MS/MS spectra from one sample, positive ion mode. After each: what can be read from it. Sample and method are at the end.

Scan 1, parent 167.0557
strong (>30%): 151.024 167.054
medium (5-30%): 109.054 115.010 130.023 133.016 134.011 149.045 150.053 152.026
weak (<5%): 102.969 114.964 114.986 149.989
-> C5H11O6+; most likely C5H10O6 as [M+H]+. No structure assigned. A better scan would help confirm this. Observed at 543 s.
Peak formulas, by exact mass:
149.045 = C5H9O5+ loss of H2O
151.024 = C4H7O6+ loss of CH4
167.054 = precursor

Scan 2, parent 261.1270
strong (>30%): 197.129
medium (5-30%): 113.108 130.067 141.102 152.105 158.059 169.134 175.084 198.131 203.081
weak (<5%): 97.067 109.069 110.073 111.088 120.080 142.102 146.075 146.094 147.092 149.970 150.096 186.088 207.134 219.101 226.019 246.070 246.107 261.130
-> C11H21N2O3S+; most likely C11H20N2O3S as [M+H]+. No structure assigned. A better scan would help confirm this. Observed at 493 s.
Peak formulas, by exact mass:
113.108 = C6H13N2+ loss of C5H8O3S
141.102 = C7H13N2O+ loss of C4H8O2S
147.092 = C9H11N2+ loss of C2H10O3S
150.096 = C6H16NOS+ loss of C5H5NO2
169.134 = C9H17N2O+ loss of C2H4O2S
197.129 = C10H17N2O2+ loss of CH4OS

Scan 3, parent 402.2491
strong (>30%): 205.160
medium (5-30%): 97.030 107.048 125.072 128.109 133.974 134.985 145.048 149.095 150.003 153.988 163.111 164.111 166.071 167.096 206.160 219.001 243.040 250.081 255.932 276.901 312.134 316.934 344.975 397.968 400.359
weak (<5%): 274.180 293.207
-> By mass alone: 128.109 C7H14NO+, 97.030 C5H5O2+. No formula scored well. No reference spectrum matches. Observed at 551 s.

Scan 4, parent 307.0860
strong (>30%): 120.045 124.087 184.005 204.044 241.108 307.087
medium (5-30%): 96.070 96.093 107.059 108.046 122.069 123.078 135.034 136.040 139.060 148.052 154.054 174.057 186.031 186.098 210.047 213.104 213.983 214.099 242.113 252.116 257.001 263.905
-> [M+H]+ of C13H14N4O3S; best candidate, uncertain: Cc1cc(C)nc(NS(=O)(=O)c2ccc(NC=O)cc2)n1. Observed at 520 s.
Peak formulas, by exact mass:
107.059 = C6H7N2+
120.045 = C7H6NO+ loss of C6H9N3O2S
124.087 = C6H10N3+ loss of C7H5NO3S
136.040 = C7H6NO2+ loss of C6H9N3OS
139.060 = C5H7N4O+ loss of C8H8O2S
184.005 = C7H6NO3S+ loss of C6H9N3
204.044 = C6H10N3O3S+ loss of C7H5N
213.104 = C13H13N2O+ loss of H2N2O2S
214.099 = C12H12N3O+ loss of CH3NO2S
241.108 = C13H13N4O+ loss of H2O2S
307.087 = precursor
Candidates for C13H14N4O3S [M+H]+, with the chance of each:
0.69 Cc1cc(C)nc(NS(=O)(=O)c2ccc(NC=O)cc2)n1
0.31 something else

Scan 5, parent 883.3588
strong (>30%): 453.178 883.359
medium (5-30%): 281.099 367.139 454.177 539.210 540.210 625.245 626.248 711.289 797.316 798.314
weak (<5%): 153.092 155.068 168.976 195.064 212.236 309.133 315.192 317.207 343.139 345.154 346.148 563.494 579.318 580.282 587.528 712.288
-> Ion formula probably C40H60NaO20+. Observed at 653 s.
Peak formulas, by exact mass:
153.092 = C9H13O2+
155.068 = C6H12NaO3+
317.207 = C18H30NaO3+
883.359 = precursor

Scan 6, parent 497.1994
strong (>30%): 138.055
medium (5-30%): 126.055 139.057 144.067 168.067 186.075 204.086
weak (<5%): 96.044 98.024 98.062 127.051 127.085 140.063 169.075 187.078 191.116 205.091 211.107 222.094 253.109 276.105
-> [M+H]+ of C19H32N2O13; probably (NAG)(NAM)-None, CC(=O)NC1C(OC2C(CO)OC(O)C(NC(C)=O)C2OC(C)C(=O)O)OC(CO)C(O)C1O or a near isomer. Observed at 470 s.
Peak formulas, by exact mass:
98.062 = C5H8NO+
126.055 = C6H8NO2+
138.055 = C7H8NO2+
144.067 = C6H10NO3+
168.067 = C8H10NO3+
186.075 = C8H12NO4+
204.086 = C8H14NO5+
Candidates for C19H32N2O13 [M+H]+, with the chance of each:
0.12 (NAG)(NAM)-None, CC(=O)NC1C(OC2C(CO)OC(O)C(NC(C)=O)C2OC(C)C(=O)O)OC(CO)C(O)C1O
0.12 beta-MurNAc-(1->4)-GlcpNAc, CC(=O)NC1C(O)OC(CO)C(OC2OC(CO)C(O)C(OC(C)C(=O)O)C2NC(C)=O)C1O
0.76 something else

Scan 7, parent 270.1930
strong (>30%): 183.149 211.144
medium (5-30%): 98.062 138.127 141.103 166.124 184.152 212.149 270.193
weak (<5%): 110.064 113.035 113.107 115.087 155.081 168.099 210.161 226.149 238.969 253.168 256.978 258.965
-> Tentatively cyclo(L-Leu-Arg), CC(C)CC1NC(=O)C(CCCNC(=N)N)NC1=O or a related isomer (C12H23N5O2, [M+H]+). Observed at 472 s.
Peak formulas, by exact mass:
98.062 = C5H8NO+ loss of C7H16N4O
138.127 = C9H16N+ loss of C3H8N4O2
141.103 = C7H13N2O+ loss of C5H11N3O
155.081 = C7H11N2O2+ loss of C5H13N3
166.124 = C10H16NO+ loss of C2H8N4O
183.149 = C10H19N2O+ loss of C2H5N3O
211.144 = C11H19N2O2+ loss of CH5N3
253.168 = C12H21N4O2+ loss of NH3
270.193 = precursor
Candidates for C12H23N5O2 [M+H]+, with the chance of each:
0.44 cyclo(L-Leu-Arg), CC(C)CC1NC(=O)C(CCCNC(=N)N)NC1=O
0.07 CCC(C)C1NC(=O)C(CCCNC(=N)N)NC1=O (in silico)
0.49 something else

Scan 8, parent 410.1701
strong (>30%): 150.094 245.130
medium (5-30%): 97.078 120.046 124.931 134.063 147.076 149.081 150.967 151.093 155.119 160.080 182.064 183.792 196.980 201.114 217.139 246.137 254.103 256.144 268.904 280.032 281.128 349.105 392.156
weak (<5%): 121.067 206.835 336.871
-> Ion formula probably C22H24N3O5+. Observed at 557 s.
Peak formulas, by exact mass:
120.046 = C7H6NO+
147.076 = C5H11N2O3+
149.081 = C6H13O4+
155.119 = C8H15N2O+
254.103 = C12H16NO5+ loss of C10H8N2
256.144 = C15H18N3O+ loss of C7H6O4
281.128 = C17H17N2O2+ loss of C5H7NO3
349.105 = C21H17O5+ loss of CH7N3
Candidates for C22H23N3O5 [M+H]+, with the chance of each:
0.25 COc1ccccc1N1CCN(C2CC(=O)N(c3ccc(C(=O)O)cc3)C2=O)CC1
0.04 CN(CC(O)CN1C(=O)c2ccccc2C1=O)c1ccc(N2CCOCC2=O)cc1 (in silico)
0.71 something else

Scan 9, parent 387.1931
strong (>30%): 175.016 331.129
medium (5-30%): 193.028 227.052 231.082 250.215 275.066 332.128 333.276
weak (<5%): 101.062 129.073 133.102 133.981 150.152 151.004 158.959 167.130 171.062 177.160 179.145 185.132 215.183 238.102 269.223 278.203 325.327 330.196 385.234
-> Ion formula probably C19H32O6P+. Observed at 629 s.
Peak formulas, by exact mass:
275.066 = C11H16O6P+ loss of C8H16
331.129 = C15H24O6P+ loss of C4H8
Candidates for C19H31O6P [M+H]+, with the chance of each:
0.18 CC(C)(C)c1ccc(OP2(=O)OCC(CO)(CO)CO2)c(C(C)(C)C)c1 (in silico)
0.82 something else

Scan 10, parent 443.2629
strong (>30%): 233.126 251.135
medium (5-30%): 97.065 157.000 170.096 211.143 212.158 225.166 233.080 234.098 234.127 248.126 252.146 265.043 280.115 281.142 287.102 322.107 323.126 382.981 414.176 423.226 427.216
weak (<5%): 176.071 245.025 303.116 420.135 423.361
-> Ion formula probably C22H36N4NaO4+. A better scan would help confirm this. Observed at 524 s.
Peak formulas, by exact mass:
97.065 = C6H9O+
170.096 = C12H12N+
176.071 = C10H10NO2+
251.135 = C11H20N2NaO3+ loss of C11H16N2O
252.146 = C14H19N3Na+ loss of C8H17NO4
287.102 = C13H16N2NaO4+ loss of C9H20N2

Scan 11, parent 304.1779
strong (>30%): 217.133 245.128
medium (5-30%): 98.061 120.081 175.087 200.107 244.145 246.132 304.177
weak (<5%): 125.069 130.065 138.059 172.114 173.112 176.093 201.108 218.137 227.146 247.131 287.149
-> [M+H]+ of C15H21N5O2; probably N=C(N)NCCCC1NC(=O)C(Cc2ccccc2)NC1=O or a near isomer. Observed at 472 s.
Peak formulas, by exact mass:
98.061 = C5H8NO+
120.081 = C8H10N+ loss of C7H12N4O2
172.114 = C12H14N+ loss of C3H8N4O2
175.087 = C10H11N2O+ loss of C5H11N3O
200.107 = C13H14NO+ loss of C2H8N4O
217.133 = C13H17N2O+ loss of C2H5N3O
244.145 = C14H18N3O+ loss of CH4N2O
245.128 = C14H17N2O2+ loss of CH5N3
287.149 = C15H19N4O2+ loss of NH3
304.177 = precursor
Candidates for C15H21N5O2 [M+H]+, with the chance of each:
0.73 N=C(N)NCCCC1NC(=O)C(Cc2ccccc2)NC1=O
0.27 something else

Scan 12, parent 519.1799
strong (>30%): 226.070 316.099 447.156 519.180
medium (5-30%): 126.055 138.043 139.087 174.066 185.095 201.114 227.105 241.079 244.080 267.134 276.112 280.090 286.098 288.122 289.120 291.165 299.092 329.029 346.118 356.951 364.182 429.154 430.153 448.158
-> Tentatively (NAG)(NAM)-None, CC(=O)NC1C(OC2C(CO)OC(O)C(NC(C)=O)C2OC(C)C(=O)O)OC(CO)C(O)C1O or a related isomer (C19H32N2O13, [M+Na]+). Class: Organooxygen compounds. Observed at 470 s.
Peak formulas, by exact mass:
126.055 = C6H8NO2+
139.087 = C7H11N2O+
291.165 = C14H24N2NaO3+
299.092 = C17H15O5+
316.099 = C11H19NNaO8+
329.029 = C7H14NaO13+ loss of C12H18N2
519.180 = precursor
Candidates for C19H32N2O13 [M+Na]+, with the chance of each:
0.20 beta-MurNAc-(1->4)-GlcpNAc, CC(=O)NC1C(O)OC(CO)C(OC2OC(CO)C(O)C(OC(C)C(=O)O)C2NC(C)=O)C1O
0.17 (NAG)(NAM)-None, CC(=O)NC1C(OC2C(CO)OC(O)C(NC(C)=O)C2OC(C)C(=O)O)OC(CO)C(O)C1O
0.07 CC(=O)NC1C(OC(=O)C(C)OC2C(O)C(CO)OC(O)C2NC(C)=O)OC(CO)C(O)C1O
0.05 CC(=O)NC(C=O)C(OC(=O)C(C)OC1C(O)C(CO)OC(O)C1NC(C)=O)C(O)C(O)CO
0.51 something else

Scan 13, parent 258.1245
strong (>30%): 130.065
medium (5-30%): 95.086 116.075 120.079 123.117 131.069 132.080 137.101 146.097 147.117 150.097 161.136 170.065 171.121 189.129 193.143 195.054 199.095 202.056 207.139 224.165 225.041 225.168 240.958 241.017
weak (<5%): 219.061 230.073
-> Candidate ion formulas, none certain: C13H21ClNO2+ 0.23. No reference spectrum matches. Observed at 518 s.

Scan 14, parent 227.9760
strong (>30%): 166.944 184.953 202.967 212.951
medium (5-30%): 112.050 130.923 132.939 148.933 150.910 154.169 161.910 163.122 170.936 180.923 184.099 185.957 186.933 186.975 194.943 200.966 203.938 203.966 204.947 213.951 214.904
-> Likely inorganic or metal-containing ion. Observed at 462 s.

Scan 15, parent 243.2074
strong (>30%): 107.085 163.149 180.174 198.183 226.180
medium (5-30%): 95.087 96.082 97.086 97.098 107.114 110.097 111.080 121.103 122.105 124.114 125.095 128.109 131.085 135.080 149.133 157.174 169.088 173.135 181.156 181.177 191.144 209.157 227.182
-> Ion formula probably C13H27N2O2+. Observed at 560 s.
Peak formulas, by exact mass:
95.087 = C7H11+ loss of C6H16N2O2
96.082 = C6H10N+ loss of C7H17NO2
107.085 = C8H11+ loss of C5H16N2O2
110.097 = C7H12N+ loss of C6H15NO2
111.080 = C7H11O+ loss of C6H16N2O
121.103 = C9H13+ loss of C4H14N2O2
124.114 = C8H14N+ loss of C5H13NO2
125.095 = C8H13O+ loss of C5H14N2O
128.109 = C7H14NO+ loss of C6H13NO
131.085 = C10H11+ loss of C3H16N2O2
149.133 = C11H17+ loss of C2H10N2O2
163.149 = C12H19+ loss of CH8N2O2
180.174 = C12H22N+ loss of CH5NO2
198.183 = C12H24NO+ loss of CH3NO
226.180 = C13H24NO2+ loss of NH3

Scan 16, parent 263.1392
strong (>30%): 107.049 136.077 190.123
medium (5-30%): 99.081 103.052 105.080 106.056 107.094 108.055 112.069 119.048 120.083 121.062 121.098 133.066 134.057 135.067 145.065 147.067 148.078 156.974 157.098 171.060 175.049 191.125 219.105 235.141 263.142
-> C14H19N2O3+; most likely C14H18N2O3 as [M+H]+. No structure assigned. Observed at 511 s.
Peak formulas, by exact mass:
99.081 = C6H11O+ loss of C8H8N2O2
103.052 = C3H7N2O2+ loss of C11H12O
107.049 = C7H7O+ loss of C7H12N2O2
119.048 = C8H7O+ loss of C6H12N2O2
121.062 = C3H9N2O3+ loss of C11H10
121.098 = C4H13N2O2+ loss of C10H6O
133.066 = C9H9O+ loss of C5H10N2O2
136.077 = C8H10NO+ loss of C6H9NO2
145.065 = C10H9O+ loss of C4H10N2O2
157.098 = C7H13N2O2+ loss of C7H6O
175.049 = C9H7N2O2+ loss of C5H12O
190.123 = C12H16NO+ loss of C2H3NO2

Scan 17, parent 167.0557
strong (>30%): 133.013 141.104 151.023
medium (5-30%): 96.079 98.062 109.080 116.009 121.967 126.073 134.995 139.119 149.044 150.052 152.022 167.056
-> C5H11O6+; most likely C5H10O6 as [M+H]+. No structure assigned. A better scan would help confirm this. Observed at 474 s.
Peak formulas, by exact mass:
133.013 = C4H5O5+ loss of CH6O
149.044 = C5H9O5+ loss of H2O
151.023 = C4H7O6+ loss of CH4
167.056 = precursor

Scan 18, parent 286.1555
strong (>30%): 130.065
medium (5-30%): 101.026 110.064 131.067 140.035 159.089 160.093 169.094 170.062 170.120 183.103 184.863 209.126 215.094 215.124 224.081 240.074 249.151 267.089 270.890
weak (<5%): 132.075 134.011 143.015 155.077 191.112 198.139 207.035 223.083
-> Candidate ion formulas, none certain: C16H20N3O2+ 0.59. The first would be C16H19N3O2 as [M+H]+. Under C16H20N3O2+: fragment formulas: 224.081 C13H10N3O+, 209.126 C11H17N2O2+, 170.120 C9H16NO2+, 170.062 C11H8NO+, 132.075 C4H10N3O2+, 130.065 C9H8N+. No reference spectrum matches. Observed at 547 s.

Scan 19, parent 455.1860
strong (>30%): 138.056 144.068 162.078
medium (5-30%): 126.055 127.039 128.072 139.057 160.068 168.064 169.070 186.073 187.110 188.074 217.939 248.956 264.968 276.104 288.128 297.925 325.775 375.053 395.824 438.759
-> Tentatively (G)(NAM)-None, CC(=O)NC1C(O)OC(CO)C(OC2OC(CO)C(O)C(O)C2N)C1OC(C)C(=O)O or a related isomer (C17H30N2O12, [M+H]+). Class: Organooxygen compounds. Observed at 119 s.
Peak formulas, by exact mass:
126.055 = C6H8NO2+
127.039 = C6H7O3+
128.072 = C6H10NO2+
138.056 = C7H8NO2+
162.078 = C6H12NO4+
168.064 = C8H10NO3+
169.070 = C5H13O6+
288.128 = C9H22NO9+ loss of C8H9NO3

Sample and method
Organism listed for the study: Colostethus panamansis
Acquired on: maXis
Run details: medium: R2A broth; extract: ethyl acetate; setting: ventral skin
Project: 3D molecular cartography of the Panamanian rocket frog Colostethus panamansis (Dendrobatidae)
